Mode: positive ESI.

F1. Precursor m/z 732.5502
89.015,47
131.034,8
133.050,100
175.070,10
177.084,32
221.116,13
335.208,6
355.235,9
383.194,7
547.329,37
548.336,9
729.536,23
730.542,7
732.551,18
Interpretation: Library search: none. Formula: undetermined. By mass alone: 133.050 C6H5N4+, 131.034 C5H7O4+. Retention 3.6 min.

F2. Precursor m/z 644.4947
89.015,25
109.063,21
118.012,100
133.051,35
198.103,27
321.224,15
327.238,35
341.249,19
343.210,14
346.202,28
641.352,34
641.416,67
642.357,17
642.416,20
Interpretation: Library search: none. Formula: undetermined. By mass alone: 133.051 C6H5N4+. Retention 3.6 min.

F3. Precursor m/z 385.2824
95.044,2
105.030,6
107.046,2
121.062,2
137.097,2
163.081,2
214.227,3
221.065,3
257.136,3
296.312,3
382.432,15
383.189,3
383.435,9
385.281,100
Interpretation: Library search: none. Formula: undetermined. Retention 3.7 min.

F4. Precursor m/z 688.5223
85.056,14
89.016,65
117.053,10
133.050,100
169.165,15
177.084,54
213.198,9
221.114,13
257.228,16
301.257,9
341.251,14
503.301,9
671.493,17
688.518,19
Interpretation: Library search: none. Formula: undetermined. Neutral losses: NH3 to 671.493. By mass alone: 133.050 C5H9O4+. Retention 3.7 min.

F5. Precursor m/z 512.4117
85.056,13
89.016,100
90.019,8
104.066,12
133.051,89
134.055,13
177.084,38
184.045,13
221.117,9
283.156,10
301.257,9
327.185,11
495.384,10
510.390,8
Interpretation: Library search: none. Formula: undetermined. Neutral losses: NH3 to 495.384. By mass alone: 133.051 C6H5N4+. Retention 3.7 min.

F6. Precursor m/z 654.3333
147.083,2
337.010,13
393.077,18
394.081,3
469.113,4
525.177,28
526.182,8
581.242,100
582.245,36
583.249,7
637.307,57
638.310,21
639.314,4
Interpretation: Best ion formula, uncertain: C33H54NO8P2+. The call may need more than this one scan. (p = 0.69). Retention 3.9 min.
Fragment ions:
- m/z 637.307 C33H51O8P2+ (loss of NH3)
- m/z 581.242 C29H43O8P2+ (loss of C4H11N)
Possible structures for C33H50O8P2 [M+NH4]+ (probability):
- CC(C)(C)c1ccc(OP2(=O)OCC3(CO2)COP(=O)(Oc2ccc(C(C)(C)C)cc2C(C)(C)C)OC3)c(C(C)(C)C)c1: 34%
- none of these: 66%

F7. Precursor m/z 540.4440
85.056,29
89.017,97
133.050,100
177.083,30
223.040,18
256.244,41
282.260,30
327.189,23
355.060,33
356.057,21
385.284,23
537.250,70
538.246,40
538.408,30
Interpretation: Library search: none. Formula: undetermined. By mass alone: 133.050 C5H9O4+. Retention 4.0 min.

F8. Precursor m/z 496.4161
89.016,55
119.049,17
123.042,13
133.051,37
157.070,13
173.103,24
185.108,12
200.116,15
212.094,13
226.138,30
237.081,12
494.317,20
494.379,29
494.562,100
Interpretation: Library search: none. Formula: undetermined. By mass alone: 173.103 C6H13N4O2+, 133.051 C6H5N4+. Retention 4.0 min.

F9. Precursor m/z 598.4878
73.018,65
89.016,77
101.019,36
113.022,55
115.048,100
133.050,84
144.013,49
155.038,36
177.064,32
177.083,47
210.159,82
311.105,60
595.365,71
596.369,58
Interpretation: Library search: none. Formula: undetermined. By mass alone: 133.050 C5H9O4+. Retention 4.1 min.

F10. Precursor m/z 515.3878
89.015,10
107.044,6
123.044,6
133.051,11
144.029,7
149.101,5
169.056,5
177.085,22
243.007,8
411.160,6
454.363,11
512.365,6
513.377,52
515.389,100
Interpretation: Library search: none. Formula: undetermined. By mass alone: 144.029 C5H6NO4+, 133.051 C6H5N4+, 123.044 C7H7O2+. Retention 4.1 min.

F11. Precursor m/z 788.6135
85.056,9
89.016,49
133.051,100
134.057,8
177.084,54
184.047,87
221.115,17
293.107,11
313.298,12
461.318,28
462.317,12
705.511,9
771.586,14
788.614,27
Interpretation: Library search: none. Formula: undetermined. Neutral losses: NH3 to 771.586. By mass alone: 133.051 C6H5N4+. Retention 4.2 min.

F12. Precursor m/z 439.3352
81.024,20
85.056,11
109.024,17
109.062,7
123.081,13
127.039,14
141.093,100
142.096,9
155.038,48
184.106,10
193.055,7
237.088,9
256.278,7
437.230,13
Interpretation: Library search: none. Formula: undetermined. By mass alone: 127.039 C6H7O3+, 123.081 C8H11O+. Retention 4.2 min.

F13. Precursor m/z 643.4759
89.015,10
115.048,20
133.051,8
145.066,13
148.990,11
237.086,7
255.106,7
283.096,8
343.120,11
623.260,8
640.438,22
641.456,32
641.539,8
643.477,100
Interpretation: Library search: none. Formula: undetermined. By mass alone: 133.051 C6H5N4+. Retention 4.3 min.

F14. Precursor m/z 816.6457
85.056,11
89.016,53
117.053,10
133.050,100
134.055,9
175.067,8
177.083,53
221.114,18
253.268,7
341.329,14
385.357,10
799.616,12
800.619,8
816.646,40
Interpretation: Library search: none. Formula: undetermined. Neutral losses: NH3 to 799.616. By mass alone: 133.050 C6H5N4+. Retention 4.5 min.

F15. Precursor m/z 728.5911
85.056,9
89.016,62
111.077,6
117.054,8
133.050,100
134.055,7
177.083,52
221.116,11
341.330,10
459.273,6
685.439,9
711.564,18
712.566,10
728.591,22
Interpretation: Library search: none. Formula: undetermined. Neutral losses: NH3 to 711.564. By mass alone: 133.050 C6H5N4+. Retention 4.6 min.

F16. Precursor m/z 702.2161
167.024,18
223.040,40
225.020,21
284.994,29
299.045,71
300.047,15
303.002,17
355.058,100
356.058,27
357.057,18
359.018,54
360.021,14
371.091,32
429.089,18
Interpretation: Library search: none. Tentative formulas, best first: C33H40N3O10S2+ (97% of fragment height). Retention 4.6 min.

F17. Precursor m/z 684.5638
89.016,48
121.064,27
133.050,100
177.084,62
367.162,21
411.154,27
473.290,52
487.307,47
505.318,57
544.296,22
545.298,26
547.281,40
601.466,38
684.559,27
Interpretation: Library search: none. Formula: undetermined. Retention 4.6 min.

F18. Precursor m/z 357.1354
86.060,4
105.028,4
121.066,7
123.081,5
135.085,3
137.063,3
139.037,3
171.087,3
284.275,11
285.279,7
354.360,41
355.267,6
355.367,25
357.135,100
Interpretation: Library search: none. Formula: undetermined. By mass alone: 171.087 C6H11N4O2+, 86.060 C4H8NO+. Retention 4.7 min.

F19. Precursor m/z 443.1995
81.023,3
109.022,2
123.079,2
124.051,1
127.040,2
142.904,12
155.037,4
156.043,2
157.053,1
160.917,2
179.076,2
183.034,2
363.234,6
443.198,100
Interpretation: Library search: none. Formula: undetermined. By mass alone: 124.051 C5H6N3O+. Retention 5.2 min.

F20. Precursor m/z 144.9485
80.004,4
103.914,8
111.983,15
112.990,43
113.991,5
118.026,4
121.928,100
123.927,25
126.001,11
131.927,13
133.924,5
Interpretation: Likely inorganic or metal-containing ion. (p = 0.80). Retention 5.4 min.

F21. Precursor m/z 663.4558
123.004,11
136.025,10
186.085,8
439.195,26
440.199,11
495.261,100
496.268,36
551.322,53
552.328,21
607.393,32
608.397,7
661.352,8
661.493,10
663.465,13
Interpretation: Best ion formula, uncertain: C42H64O4P+. This scan alone may not settle the call. Some main peaks are unassigned, so the spectrum may be mixed. Retention 5.9 min.

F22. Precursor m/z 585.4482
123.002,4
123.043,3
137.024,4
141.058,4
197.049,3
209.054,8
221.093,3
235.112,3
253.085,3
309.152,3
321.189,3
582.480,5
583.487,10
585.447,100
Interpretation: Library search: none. Formula: undetermined. Retention 5.9 min.

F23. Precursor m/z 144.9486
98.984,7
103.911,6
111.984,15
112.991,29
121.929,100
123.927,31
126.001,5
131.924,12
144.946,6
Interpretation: Likely inorganic or metal-containing ion. (p = 0.80). Retention 6.9 min.

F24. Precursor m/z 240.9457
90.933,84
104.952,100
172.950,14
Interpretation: Likely inorganic or metal-containing ion. (p = 0.80). Retention 8.8 min.

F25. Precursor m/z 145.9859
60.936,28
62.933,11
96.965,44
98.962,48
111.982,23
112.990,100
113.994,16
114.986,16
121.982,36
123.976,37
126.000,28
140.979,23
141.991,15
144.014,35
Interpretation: Likely inorganic or metal-containing ion. (p = 0.80). Retention 9.3 min.

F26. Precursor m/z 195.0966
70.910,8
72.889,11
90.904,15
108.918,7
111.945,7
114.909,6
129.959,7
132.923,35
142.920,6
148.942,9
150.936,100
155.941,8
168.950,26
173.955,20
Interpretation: Likely inorganic or metal-containing ion. (p = 0.80). Retention 9.3 min.

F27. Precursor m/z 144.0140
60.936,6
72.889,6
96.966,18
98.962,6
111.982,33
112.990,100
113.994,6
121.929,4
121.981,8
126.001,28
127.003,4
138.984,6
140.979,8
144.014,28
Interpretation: Likely inorganic or metal-containing ion. (p = 0.80). Retention 9.5 min.

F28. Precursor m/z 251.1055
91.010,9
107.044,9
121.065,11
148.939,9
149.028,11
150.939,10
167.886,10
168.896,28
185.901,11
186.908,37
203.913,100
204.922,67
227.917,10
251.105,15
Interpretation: Likely inorganic or metal-containing ion. (p = 0.80). Retention 9.8 min.

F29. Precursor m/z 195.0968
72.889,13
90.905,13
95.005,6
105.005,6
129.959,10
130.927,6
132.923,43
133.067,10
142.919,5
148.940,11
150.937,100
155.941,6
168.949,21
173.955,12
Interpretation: Likely inorganic or metal-containing ion. (p = 0.80). Retention 9.9 min.

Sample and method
Organism: Pseudo-nitzschia multistriata
Instrument: impact HD
Material: culture supernatant (exometabolome)
Extract: methanol; C18 solid phase extraction
Project: Pseudo-nitzschia multistriata
